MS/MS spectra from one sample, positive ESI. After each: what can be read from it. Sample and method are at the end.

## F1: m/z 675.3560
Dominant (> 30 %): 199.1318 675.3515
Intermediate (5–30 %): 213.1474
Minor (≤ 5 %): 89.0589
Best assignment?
Ranked ion formulas (unconfirmed): C31H56NaO14+ (83% of fragment height). If right, neutral C31H56O14, [M+Na]+. Assuming C31H56NaO14+: main product ions: 213.1474 C12H21O3+, 199.1318 C11H19O3+, 89.0589 C4H9O2+. RT = 7.4 min

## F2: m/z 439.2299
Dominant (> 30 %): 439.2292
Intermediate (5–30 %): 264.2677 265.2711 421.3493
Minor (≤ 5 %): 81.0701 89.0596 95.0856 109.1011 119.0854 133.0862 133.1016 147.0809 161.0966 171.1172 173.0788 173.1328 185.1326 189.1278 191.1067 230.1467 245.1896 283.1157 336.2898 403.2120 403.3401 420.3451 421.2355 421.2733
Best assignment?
Low-mass fragments fit 119.0854 C9H11+, 109.1011 C8H13+, 95.0856 C7H11+, 89.0596 C4H9O2+, 81.0701 C6H9+. RT = 8.1 min

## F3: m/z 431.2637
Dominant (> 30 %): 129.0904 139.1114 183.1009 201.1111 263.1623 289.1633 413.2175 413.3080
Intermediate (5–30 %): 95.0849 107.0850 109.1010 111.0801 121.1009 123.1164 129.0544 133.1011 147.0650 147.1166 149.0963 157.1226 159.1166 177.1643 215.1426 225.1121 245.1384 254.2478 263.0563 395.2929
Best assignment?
Low-mass fragments fit 159.1166 C12H15+, 147.1166 C11H15+, 139.1114 C9H15O+, 133.1011 C10H13+, 129.0904 C7H13O2+, 129.0544 C6H9O3+, 123.1164 C9H15+, 121.1009 C9H13+, 111.0801 C7H11O+, 109.1010 C8H13+, 107.0850 C8H11+, 95.0849 C7H11+. Ranked ion formulas (unconfirmed): C22H39O8+ (59% of fragment height). RT = 8.4 min

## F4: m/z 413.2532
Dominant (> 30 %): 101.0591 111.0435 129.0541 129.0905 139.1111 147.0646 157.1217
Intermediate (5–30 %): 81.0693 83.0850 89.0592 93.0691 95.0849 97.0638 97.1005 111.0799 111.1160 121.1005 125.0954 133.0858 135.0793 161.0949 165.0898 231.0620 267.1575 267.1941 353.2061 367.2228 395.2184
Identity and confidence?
Ranked ion formulas (unconfirmed): C22H37O7+ (93% of fragment height). Assuming C22H37O7+: peaks explained: 267.1941 C16H27O3+, 267.1575 C15H23O4+, 165.0898 C10H13O2+, 161.0949 C11H13O+, 157.1217 C9H17O2+, 147.0646 C6H11O4+, 139.1111 C9H15O+, 135.0793 C9H11O+, 133.0858 C6H13O3+, 129.0905 C7H13O2+, 129.0541 C6H9O3+, 125.0954 C8H13O+, 121.1005 C9H13+, 111.1160 C8H15+, 111.0799 C7H11O+, 111.0435 C6H7O2+, 101.0591 C5H9O2+, 97.1005 C7H13+, 97.0638 C6H9O+, 95.0849 C7H11+, 93.0691 C7H9+, 89.0592 C4H9O2+, 83.0850 C6H11+, 81.0693 C6H9+. RT = 8.4 min

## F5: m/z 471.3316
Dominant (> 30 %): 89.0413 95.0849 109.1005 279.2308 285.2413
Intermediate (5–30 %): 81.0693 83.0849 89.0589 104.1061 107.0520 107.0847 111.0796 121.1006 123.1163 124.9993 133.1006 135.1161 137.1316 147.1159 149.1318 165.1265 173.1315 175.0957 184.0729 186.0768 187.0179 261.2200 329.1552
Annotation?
Low-mass fragments fit 173.1315 C13H17+, 165.1265 C11H17O+, 149.1318 C11H17+, 147.1159 C11H15+, 137.1316 C10H17+, 135.1161 C10H15+, 133.1006 C10H13+, 123.1163 C9H15+, 121.1006 C9H13+, 111.0796 C7H11O+, 109.1005 C8H13+, 107.0847 C8H11+, 104.1061 C5H14NO+, 95.0849 C7H11+, 89.0589 C4H9O2+, 83.0849 C6H11+, 81.0693 C6H9+. RT = 8.6 min

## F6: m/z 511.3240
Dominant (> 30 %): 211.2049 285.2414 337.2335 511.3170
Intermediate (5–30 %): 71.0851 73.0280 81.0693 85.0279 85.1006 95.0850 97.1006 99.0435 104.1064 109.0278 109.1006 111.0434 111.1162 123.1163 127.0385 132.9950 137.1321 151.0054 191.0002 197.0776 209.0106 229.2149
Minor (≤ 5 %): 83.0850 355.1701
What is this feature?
Low-mass fragments fit 137.1321 C10H17+, 127.0385 C6H7O3+, 123.1163 C9H15+, 111.1162 C8H15+, 111.0434 C6H7O2+, 109.1006 C8H13+, 109.0278 C6H5O2+, 104.1064 C5H14NO+, 99.0435 C5H7O2+, 97.1006 C7H13+, 95.0850 C7H11+, 85.1006 C6H13+, 85.0279 C4H5O2+, 83.0850 C6H11+, 81.0693 C6H9+, 73.0280 C3H5O2+, 71.0851 C5H11+. RT = 8.7 min

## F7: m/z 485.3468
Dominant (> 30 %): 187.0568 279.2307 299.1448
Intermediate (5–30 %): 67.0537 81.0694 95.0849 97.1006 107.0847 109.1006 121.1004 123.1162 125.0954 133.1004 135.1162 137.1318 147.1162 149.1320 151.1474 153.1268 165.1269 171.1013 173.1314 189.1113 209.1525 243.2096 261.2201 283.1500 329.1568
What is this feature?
Low-mass fragments fit 173.1314 C13H17+, 171.1013 C9H15O3+, 165.1269 C11H17O+, 153.1268 C10H17O+, 151.1474 C11H19+, 149.1320 C11H17+, 147.1162 C11H15+, 137.1318 C10H17+, 135.1162 C10H15+, 133.1004 C10H13+, 125.0954 C8H13O+, 123.1162 C9H15+, 121.1004 C9H13+, 109.1006 C8H13+, 107.0847 C8H11+, 97.1006 C7H13+, 95.0849 C7H11+, 81.0694 C6H9+, 67.0537 C5H7+. RT = 8.8 min

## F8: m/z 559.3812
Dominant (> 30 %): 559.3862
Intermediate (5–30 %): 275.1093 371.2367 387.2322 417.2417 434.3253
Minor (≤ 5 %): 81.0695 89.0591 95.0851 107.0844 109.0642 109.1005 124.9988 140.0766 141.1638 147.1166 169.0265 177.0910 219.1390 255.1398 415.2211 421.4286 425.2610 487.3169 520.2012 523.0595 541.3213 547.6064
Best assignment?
Low-mass fragments fit 147.1166 C11H15+, 109.1005 C8H13+, 109.0642 C7H9O+, 95.0851 C7H11+, 89.0591 C4H9O2+, 81.0695 C6H9+. RT = 9.0 min

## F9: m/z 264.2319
Dominant (> 30 %): 264.2308 [C17H30NO+ precursor]
Intermediate (5–30 %): 109.1004 [C8H13+ loss of C9H17NO] 149.1318 [C11H17+ loss of C6H13NO] 205.1941 [C15H25+ loss of C2H5NO]
Minor (≤ 5 %): 81.0697 [C6H9+ loss of C11H21NO] 95.0848 [C7H11+ loss of C10H19NO] 121.1007 [C9H13+ loss of C8H17NO] 123.1161 [C9H15+ loss of C8H15NO] 128.1066 [C7H14NO+ loss of C10H16] 135.1161 [C10H15+ loss of C7H15NO] 137.1322 [C10H17+ loss of C7H13NO] 140.1065 [C8H14NO+ loss of C9H16] 154.1221 [C9H16NO+ loss of C8H14] 171.0805 172.0835 182.1538 [C11H20NO+ loss of C6H10] 191.1803 222.2213 [C15H28N+ loss of C2H2O] 231.1132 243.8160 246.1123 246.1326 246.2299 249.1252
What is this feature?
C17H30NO+; most likely C17H29NO as [M+H]+. No structure assigned. Class: Prenol lipids. RT = 9.5 min.
Possible structures for C17H29NO [M+H]+ (probability): 0.41 N-[(2E,6E)-3,7,11-trimethyldodeca-2,6,10-trienyl]acetamide, CC(=O)NCC=C(C)CCC=C(C)CCC=C(C)C; 0.59 none of these

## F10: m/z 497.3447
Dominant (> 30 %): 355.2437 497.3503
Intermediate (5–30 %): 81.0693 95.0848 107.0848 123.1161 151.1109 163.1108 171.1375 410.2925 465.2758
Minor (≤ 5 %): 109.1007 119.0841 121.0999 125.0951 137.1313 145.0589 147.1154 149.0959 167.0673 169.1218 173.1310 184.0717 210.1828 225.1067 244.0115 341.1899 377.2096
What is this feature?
Low-mass fragments fit 173.1310 C13H17+, 171.1375 C10H19O2+, 169.1218 C10H17O2+, 163.1108 C11H15O+, 151.1109 C10H15O+, 149.0959 C10H13O+, 137.1313 C10H17+, 125.0951 C8H13O+, 123.1161 C9H15+, 109.1007 C8H13+, 107.0848 C8H11+, 95.0848 C7H11+, 81.0693 C6H9+. Ranked ion formulas (unconfirmed): C26H50NaO7+ (69% of fragment height). RT = 9.6 min

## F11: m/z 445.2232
Dominant (> 30 %): 202.9614 [C4H4NaO6S+] 220.9719 [C4H6NaO7S+]
Intermediate (5–30 %): 235.1300 [C12H20NaO3+]
Minor (≤ 5 %): 123.0045 [C4H4NaO3+]
What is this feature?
Likely Docusate, CCCCC(CC)COC(=O)CC(C(=O)OCC(CC)CCCC)S(=O)(=O)O (C20H38O7S, [M+Na]+). Class: Fatty Acyls. RT = 10.5 min.
Possible structures for C20H38O7S [M+Na]+ (probability): 0.90 Docusate, CCCCC(CC)COC(=O)CC(C(=O)OCC(CC)CCCC)S(=O)(=O)O; 0.10 none of these

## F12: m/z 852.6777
Dominant (> 30 %): 227.1997 [C14H27O2+] 283.2621 [C18H35O2+]
Intermediate (5–30 %): 255.2308 [C16H31O2+]
Best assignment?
[M+NH4]+ of C46H90O12; probably CCCCCCCCCCCCCCCC(=O)OCCOCCOCCOCCOCCOCCOCCOCCOCCOC(=O)CCCCCCCCCCC or a near isomer. RT = 13.5 min.
Possible structures for C46H90O12 [M+NH4]+ (probability): 0.77 CCCCCCCCCCCCCCCC(=O)OCCOCCOCCOCCOCCOCCOCCOCCOCCOC(=O)CCCCCCCCCCC; 0.23 none of these

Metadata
Source given for the study: environmental samples
Instrument: LTQ Orbitrap Elite
Study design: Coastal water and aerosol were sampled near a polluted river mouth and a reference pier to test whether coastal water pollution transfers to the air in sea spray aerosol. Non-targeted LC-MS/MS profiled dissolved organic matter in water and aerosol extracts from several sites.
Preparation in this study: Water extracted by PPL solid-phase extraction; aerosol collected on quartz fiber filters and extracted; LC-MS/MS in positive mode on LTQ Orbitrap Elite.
Extract: PPL solid-phase extraction
Method: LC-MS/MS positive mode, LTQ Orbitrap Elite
Setting: surf zone
Latitude and longitude as deposited: 32.63 N, 117.14 W
Material: seawater or river water
Data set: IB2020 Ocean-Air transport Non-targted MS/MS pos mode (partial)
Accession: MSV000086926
